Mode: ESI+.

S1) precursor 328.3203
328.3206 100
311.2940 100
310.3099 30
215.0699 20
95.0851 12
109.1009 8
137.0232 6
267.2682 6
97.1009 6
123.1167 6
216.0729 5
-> [M+H]+ of C20H41NO2; probably NAE 18:0, CCCCCCCCCCCCCCCCCC(=O)NCCO or a near isomer. Likely class: Organonitrogen compounds. RT 656 s.
Ranked candidates for C20H41NO2 [M+H]+: NAE 18:0, CCCCCCCCCCCCCCCCCC(=O)NCCO: 70% | not listed: 30%
Peaks: 95.0851: C7H11+ | 97.1009: C7H13+ | 109.1009: C8H13+ | 123.1167: C9H15+ | 267.2682: C18H35O+ (C2H7NO lost) | 310.3099: C20H40NO+ (H2O lost) | 311.2940: C20H39O2+ (NH3 lost) | 328.3206: C20H42NO2+ precursor

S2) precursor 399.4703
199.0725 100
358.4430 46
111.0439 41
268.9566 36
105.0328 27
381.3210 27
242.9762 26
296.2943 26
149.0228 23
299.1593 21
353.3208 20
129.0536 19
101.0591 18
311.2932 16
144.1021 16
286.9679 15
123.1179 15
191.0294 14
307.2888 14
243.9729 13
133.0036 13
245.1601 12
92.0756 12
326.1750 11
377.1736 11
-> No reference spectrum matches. No confident formula. Fragments with one fitting formula: 144.1021 C7H14NO2+, 111.0439 C6H7O2+, 101.0591 C5H9O2+. RT 628 s.

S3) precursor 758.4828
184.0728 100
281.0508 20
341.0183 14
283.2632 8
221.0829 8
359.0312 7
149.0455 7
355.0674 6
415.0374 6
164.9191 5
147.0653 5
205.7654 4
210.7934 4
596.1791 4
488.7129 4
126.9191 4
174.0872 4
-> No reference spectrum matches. No confident formula. Fragments with one fitting formula: 149.0455 C6H5N4O+, 147.0653 C6H11O4+. RT 633 s.

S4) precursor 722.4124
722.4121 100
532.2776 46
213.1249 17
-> [M+Na]+ of C42H57N3O6; best candidate, uncertain: Antioxidant TH-1790, Cc1cc(C(C)(C)C)c(O)c(C)c1Cn1c(=O)n(Cc2c(C)cc(C(C)(C)C)c(O)c2C)c(=O)n(Cc2c(C)cc(C(C)(C)C)c(O)c2C)c1=O. Likely class: Benzene and substituted derivatives. RT 636 s.
Ranked candidates for C42H57N3O6 [M+Na]+: Antioxidant TH-1790, Cc1cc(C(C)(C)C)c(O)c(C)c1Cn1c(=O)n(Cc2c(C)cc(C(C)(C)C)c(O)c2C)c(=O)n(Cc2c(C)cc(C(C)(C)C)c(O)c2C)c1=O: 57% | CCc1cc(Cn2c(=O)n(Cc3cc(CC)c(O)c(C(C)(C)C)c3)c(=O)n(Cc3cc(CC)c(O)c(C(C)(C)C)c3)c2=O)cc(C(C)(C)C)c1O: 4% | CC(C)c1cc(Cn2c(=O)n(Cc3cc(C(C)C)c(O)c(C(C)C)c3)c(=O)n(Cc3cc(C(C)C)c(O)c(C(C)C)c3)c2=O)cc(C(C)C)c1O: 4% | not listed: 35%
Peaks: 213.1249: C13H18NaO+ | 722.4121: C42H57N3NaO6+ precursor

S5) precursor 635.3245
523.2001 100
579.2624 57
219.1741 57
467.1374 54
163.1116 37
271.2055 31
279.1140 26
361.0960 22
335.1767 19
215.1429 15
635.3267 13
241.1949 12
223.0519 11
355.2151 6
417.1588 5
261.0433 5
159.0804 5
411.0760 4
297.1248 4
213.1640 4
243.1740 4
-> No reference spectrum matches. Ranked ion formulas (unconfirmed): C34H53O7P2+ (score 0.20, explains 100%). Precursor loses C4H8 to 579.2624. Fragments with one fitting formula: 163.1116 C11H15O+. RT 618 s.

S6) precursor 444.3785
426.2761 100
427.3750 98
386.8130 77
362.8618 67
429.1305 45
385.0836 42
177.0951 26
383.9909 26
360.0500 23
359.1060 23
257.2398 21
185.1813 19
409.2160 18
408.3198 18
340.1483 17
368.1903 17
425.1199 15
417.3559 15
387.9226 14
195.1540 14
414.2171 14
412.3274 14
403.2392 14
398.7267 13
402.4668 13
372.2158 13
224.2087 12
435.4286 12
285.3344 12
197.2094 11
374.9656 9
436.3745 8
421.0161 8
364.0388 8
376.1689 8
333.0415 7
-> Reads as siloxane background ion. A better scan would help confirm this. RT 613 s.

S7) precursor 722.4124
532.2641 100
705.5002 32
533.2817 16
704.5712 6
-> [M+Na]+ of C42H57N3O6; best candidate, uncertain: Antioxidant TH-1790, Cc1cc(C(C)(C)C)c(O)c(C)c1Cn1c(=O)n(Cc2c(C)cc(C(C)(C)C)c(O)c2C)c(=O)n(Cc2c(C)cc(C(C)(C)C)c(O)c2C)c1=O. Likely class: Benzene and substituted derivatives. A better scan would help confirm this. RT 637 s.
Ranked candidates for C42H57N3O6 [M+Na]+: Antioxidant TH-1790, Cc1cc(C(C)(C)C)c(O)c(C)c1Cn1c(=O)n(Cc2c(C)cc(C(C)(C)C)c(O)c2C)c(=O)n(Cc2c(C)cc(C(C)(C)C)c(O)c2C)c1=O: 53% | CCc1cc(Cn2c(=O)n(Cc3cc(CC)c(O)c(C(C)(C)C)c3)c(=O)n(Cc3cc(CC)c(O)c(C(C)(C)C)c3)c2=O)cc(C(C)(C)C)c1O: 3% | CC(C)c1cc(Cn2c(=O)n(Cc3cc(C(C)C)c(O)c(C(C)C)c3)c(=O)n(Cc3cc(C(C)C)c(O)c(C(C)C)c3)c2=O)cc(C(C)C)c1O: 3% | not listed: 41%
Peaks: 532.2641: C30H39NNaO6+

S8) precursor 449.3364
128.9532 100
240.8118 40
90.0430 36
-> Ion formula probably C26H45N2O4+. A better scan would help confirm this. RT 661 s.

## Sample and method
Sample origin: Homo sapiens
Acquired on: LTQ Velos ETD
Study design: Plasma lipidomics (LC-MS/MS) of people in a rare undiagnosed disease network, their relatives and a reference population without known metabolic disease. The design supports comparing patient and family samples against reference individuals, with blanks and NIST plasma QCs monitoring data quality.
This injection: method: LC-MS/MS lipidomics positive mode; material: blood plasma; clinical group: undiagnosed disease network participant (proband or relative)
Project: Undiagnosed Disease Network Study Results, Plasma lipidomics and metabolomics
